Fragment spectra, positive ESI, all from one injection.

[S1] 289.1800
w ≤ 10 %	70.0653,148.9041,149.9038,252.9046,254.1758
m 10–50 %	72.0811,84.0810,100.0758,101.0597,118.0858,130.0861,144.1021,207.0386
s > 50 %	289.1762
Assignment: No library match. No confident formula. Fragments with one fitting formula: 101.0597 C5H9O2+, 100.0758 C5H10NO+, 84.0810 C5H10N+, 72.0811 C4H10N+, 70.0653 C4H8N+. Commonly read as 84.0810 (lysine or pipecolate immonium), 70.0653 (proline immonium), though other structures fit. Observed at 0.7 min.

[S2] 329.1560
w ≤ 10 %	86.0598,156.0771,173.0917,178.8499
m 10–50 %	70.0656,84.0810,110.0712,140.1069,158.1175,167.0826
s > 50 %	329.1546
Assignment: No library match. Tentative formulas, best first: C12H21N6O5+ (score 0.13, explains 84%). Fragments with one fitting formula: 110.0712 C5H8N3+, 86.0598 C4H8NO+, 84.0810 C5H10N+, 70.0656 C4H8N+. Commonly read as 110.0712 (histidine immonium), 84.0810 (lysine or pipecolate immonium), 70.0656 (proline immonium), though other structures fit. Observed at 0.8 min.

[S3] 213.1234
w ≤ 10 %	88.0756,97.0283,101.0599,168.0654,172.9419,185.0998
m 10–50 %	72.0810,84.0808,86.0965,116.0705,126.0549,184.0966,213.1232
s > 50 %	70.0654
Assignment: Tentatively Pro-Pro, O=C(O)C1CCCN1C(=O)C1CCCN1 or a related isomer (C10H16N2O3, [M+H]+). Observed at 0.7 min.
Peak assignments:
70.0654 C4H8N+
72.0810 C4H10N+
84.0808 C5H10N+
86.0965 C5H12N+
88.0756 C4H10NO+
97.0283 C5H5O2+
101.0599 C5H9O2+
116.0705 C5H10NO2+ loss of C5H7NO
126.0549 C6H8NO2+ loss of C4H9NO
168.0654 C8H10NO3+ loss of C2H7N
184.0966 C9H14NO3+ loss of CH3N
213.1232 C10H17N2O3+ (precursor)
Structure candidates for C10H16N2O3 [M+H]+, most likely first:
0.52 Pro-Pro, O=C(O)C1CCCN1C(=O)C1CCCN1
0.48 none of these

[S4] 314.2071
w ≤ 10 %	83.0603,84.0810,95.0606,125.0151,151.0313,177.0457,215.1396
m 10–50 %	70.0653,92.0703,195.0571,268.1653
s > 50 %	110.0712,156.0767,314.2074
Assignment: Likely formula C15H27N3O4 ([M+H]+, ion C15H28N3O4+). This scan alone may not settle the call. Observed at 0.7 min.
Peak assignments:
70.0653 C4H8N+
83.0603 C4H7N2+
92.0703 C3H10NO2+
95.0606 C5H7N2+
110.0712 C5H8N3+
156.0767 C6H10N3O2+
215.1396 C10H19N2O3+ loss of C5H9NO
268.1653 C13H22N3O3+ loss of C2H6O
314.2074 C15H28N3O4+ (precursor)

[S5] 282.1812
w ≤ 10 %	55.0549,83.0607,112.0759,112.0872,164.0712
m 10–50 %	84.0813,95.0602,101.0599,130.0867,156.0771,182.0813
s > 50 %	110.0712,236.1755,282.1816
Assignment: [M+H]+ of C14H23N3O3; probably 3-(1H-imidazol-5-yl)-2-(octanoylamino)propanoic acid, CCCCCCCC(=O)NC(Cc1cnc[nH]1)C(=O)O or a near isomer. Observed at 0.7 min.
Peak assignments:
55.0549 C4H7+
83.0607 C4H7N2+
84.0813 C5H10N+
95.0602 C5H7N2+
101.0599 C5H9O2+
110.0712 C5H8N3+
112.0872 C5H10N3+
130.0867 C6H12NO2+
156.0771 C6H10N3O2+
164.0712 C9H10NO2+
182.0813 C9H12NO3+
236.1755 C13H22N3O+ loss of CH2O2
282.1816 C14H24N3O3+ (precursor)
Structure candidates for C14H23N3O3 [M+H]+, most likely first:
0.21 3-(1H-imidazol-5-yl)-2-(octanoylamino)propanoic acid, CCCCCCCC(=O)NC(Cc1cnc[nH]1)C(=O)O
0.79 none of these

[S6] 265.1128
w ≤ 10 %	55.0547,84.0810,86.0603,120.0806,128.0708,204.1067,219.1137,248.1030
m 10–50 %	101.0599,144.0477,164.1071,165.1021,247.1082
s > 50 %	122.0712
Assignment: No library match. No confident formula. Fragments with one fitting formula: 165.1021 C9H13N2O+, 164.1071 C10H14NO+, 122.0712 C6H8N3+, 84.0810 C5H10N+, 55.0547 C4H7+. Observed at 0.8 min.

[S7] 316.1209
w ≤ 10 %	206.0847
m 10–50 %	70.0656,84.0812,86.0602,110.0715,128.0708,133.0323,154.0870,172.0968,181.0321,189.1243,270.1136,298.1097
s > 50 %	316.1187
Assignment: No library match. No confident formula. Precursor loses H2O to 298.1097. Fragments with one fitting formula: 172.0968 C8H14NO3+, 128.0708 C6H10NO2+, 86.0602 C4H8NO+, 84.0812 C5H10N+, 70.0656 C4H8N+. Commonly read as 84.0812 (lysine or pipecolate immonium), 70.0656 (proline immonium), though other structures fit. Observed at 0.7 min.

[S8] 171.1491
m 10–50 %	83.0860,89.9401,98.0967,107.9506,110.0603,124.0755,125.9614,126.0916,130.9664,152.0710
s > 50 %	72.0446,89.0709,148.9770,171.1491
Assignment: [M+H]+ of C9H18N2O; best candidate, uncertain: 3-Cyclohexyl-1,1-dimethylurea, CN(C)C(=O)NC1CCCCC1. Observed at 0.7 min.
Peak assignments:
72.0446 C3H6NO+ loss of C6H13N
83.0860 C6H11+ loss of C3H8N2O
89.0709 C3H9N2O+ loss of C6H10
98.0967 C6H12N+ loss of C3H7NO
126.0916 C7H12NO+ loss of C2H7N
171.1491 C9H19N2O+ (precursor)
Structure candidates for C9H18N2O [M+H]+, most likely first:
0.58 3-Cyclohexyl-1,1-dimethylurea, CN(C)C(=O)NC1CCCCC1
0.42 none of these

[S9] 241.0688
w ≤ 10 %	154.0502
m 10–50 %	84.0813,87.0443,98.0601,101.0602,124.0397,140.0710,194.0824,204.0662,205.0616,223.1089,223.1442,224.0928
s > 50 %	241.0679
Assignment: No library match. No confident formula. Fragments with one fitting formula: 124.0397 C6H6NO2+, 101.0602 C5H9O2+, 98.0601 C5H8NO+, 87.0443 C4H7O2+. Observed at 0.7 min.

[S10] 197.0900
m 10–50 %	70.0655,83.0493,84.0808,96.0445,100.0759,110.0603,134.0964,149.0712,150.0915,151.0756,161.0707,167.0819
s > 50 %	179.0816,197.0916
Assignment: Likely formula C9H12N2O3 ([M+H]+, ion C9H13N2O3+). Observed at 0.7 min.
Peak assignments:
70.0655 C4H8N+
83.0493 C5H7O+
84.0808 C5H10N+
96.0445 C5H6NO+
100.0759 C5H10NO+ loss of C4H3NO2
110.0603 C6H8NO+ loss of C3H5NO2
149.0712 C8H9N2O+ loss of CH4O2
161.0707 C9H9N2O+ loss of 2 H2O
167.0819 C8H11N2O2+ loss of CH2O
179.0816 C9H11N2O2+ loss of H2O
197.0916 C9H13N2O3+ (precursor)

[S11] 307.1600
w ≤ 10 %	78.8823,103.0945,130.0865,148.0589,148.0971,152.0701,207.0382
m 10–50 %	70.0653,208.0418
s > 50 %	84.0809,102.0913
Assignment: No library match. Tentative formulas, best first: C11H23N4O6+ (score 0.61, explains 73%). If right, neutral C11H22N4O6, [M+H]+. Under C11H23N4O6+: peaks explained: 152.0701 C8H10NO2+, 148.0971 C6H14NO3+, 130.0865 C6H12NO2+, 102.0913 C5H12NO+, 84.0809 C5H10N+, 70.0653 C4H8N+. Observed at 0.7 min.

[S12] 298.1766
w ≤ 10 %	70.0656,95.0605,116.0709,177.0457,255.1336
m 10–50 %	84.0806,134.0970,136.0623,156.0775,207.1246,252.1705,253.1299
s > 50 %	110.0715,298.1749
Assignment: Likely formula C14H23N3O4 ([M+H]+, ion C14H24N3O4+). Observed at 0.7 min.
Peak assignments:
70.0656 C4H8N+
84.0806 C5H10N+
95.0605 C5H7N2+
110.0715 C5H8N3+
116.0709 C5H10NO2+
134.0970 C9H12N+
136.0623 C7H8N2O+•
156.0775 C6H10N3O2+
207.1246 C12H17NO2+•
252.1705 C13H22N3O2+ loss of CH2O2
253.1299 C13H19NO4+•
255.1336 C12H19N2O4+ loss of C2H5N
298.1749 C14H24N3O4+ (precursor)
Structure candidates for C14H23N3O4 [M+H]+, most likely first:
0.04 CCCCCC(O)CC(=O)NC(Cc1cnc[nH]1)C(=O)O (in silico)
0.03 CCCCCCC(O)C(=O)NC(Cc1cnc[nH]1)C(=O)O (in silico)
0.03 O=C(CCCCCCCO)NC(Cc1cnc[nH]1)C(=O)O (in silico)
0.90 none of these

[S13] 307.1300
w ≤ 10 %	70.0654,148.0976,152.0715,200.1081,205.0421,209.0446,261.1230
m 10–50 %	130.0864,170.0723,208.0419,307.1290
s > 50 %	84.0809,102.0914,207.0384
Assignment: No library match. No confident formula. Fragments with one fitting formula: 130.0864 C6H12NO2+, 102.0914 C5H12NO+, 84.0809 C5H10N+, 70.0654 C4H8N+. Commonly read as 84.0809 (lysine or pipecolate immonium), though other structures fit. Observed at 0.7 min.

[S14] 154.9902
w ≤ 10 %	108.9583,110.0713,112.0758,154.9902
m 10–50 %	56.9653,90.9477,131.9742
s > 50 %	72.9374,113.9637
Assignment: Reads as inorganic or metal-containing ion. Observed at 0.8 min.

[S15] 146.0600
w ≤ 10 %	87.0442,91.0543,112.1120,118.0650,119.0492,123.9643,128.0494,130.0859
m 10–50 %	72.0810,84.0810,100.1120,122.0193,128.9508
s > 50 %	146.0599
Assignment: Tentative composition C9H8NO+. Observed at 0.7 min.

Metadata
Species: Mus musculus
Instrument: Q Exactive
Extract: methanol-water (1:1)
Method: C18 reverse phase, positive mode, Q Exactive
Treatment: BBS (control)
Latitude and longitude as deposited: 42.06 N, 87.67 W
Sleep: ad libitum
Material: stool
Strain: C57BL/6N
Time: surgery
Data set: ONR Primary - Stool
Repository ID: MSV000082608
